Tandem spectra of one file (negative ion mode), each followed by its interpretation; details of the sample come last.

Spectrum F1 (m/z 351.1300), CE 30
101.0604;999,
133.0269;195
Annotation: Tentative composition C14H23O10-. (p = 0.85). RT 3.6 min.
Peak assignments: 101.0604: C5H9O2-

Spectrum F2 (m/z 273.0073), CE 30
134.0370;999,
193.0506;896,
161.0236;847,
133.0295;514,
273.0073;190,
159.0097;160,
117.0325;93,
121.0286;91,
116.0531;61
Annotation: Tentatively methyl 3-(4-hydroxy-3-sulfooxyphenyl)prop-2-enoate, COC(=O)C=Cc1ccc(O)c(OS(=O)(=O)O)c1 or a related isomer (C10H10O7S, [M-H]-). (p = 0.51). RT 3.6 min.
Peak assignments: 121.0286: C7H5O2- loss of C3H4O5S; 133.0295: C8H5O2- loss of C2H4O5S; 134.0370: C8H6O2-•; 161.0236: C9H5O3- loss of CH4O4S; 193.0506: C10H9O4- loss of SO3; 273.0073: C10H9O7S- (precursor)
Possible structures for C10H10O7S [M-H]- (probability): 8% methyl 3-(4-hydroxy-3-sulfooxyphenyl)prop-2-enoate, COC(=O)C=Cc1ccc(O)c(OS(=O)(=O)O)c1; 6% methyl 3-(3-hydroxy-4-sulfooxyphenyl)prop-2-enoate, COC(=O)C=Cc1ccc(OS(=O)(=O)O)c(O)c1; 86% other

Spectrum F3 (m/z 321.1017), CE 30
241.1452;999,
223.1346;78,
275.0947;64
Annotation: Tentative composition C13H21O7S-. (p = 0.79). RT 3.6 min.
Peak assignments: 223.1346: C13H19O3- loss of H2O4S; 241.1452: C13H21O4- loss of SO3; 275.0947: C12H19O5S- loss of CH2O2

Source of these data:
Sample origin: Ipomoea batatas
Acquired on: Shimadzu LCMS-9030
Study design: Leaf metabolite profiles of four sweet potato cultivars grown in a randomized block trial in South Africa were compared by untargeted LC-MS. The aim was to find biochemical differences between cultivars.
Strain: Jane
Material: leaves
Extract: 80% methanol
Method: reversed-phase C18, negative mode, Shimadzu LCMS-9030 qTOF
Sample: chromatography: Reversed phase; Shim pack Velox C18 (100 x 2.1 mm, 2.7 um)
Title: Metabolomic profiles of sweet potato (Ipomoea batatas) cultivars: Insights into biochemical differences
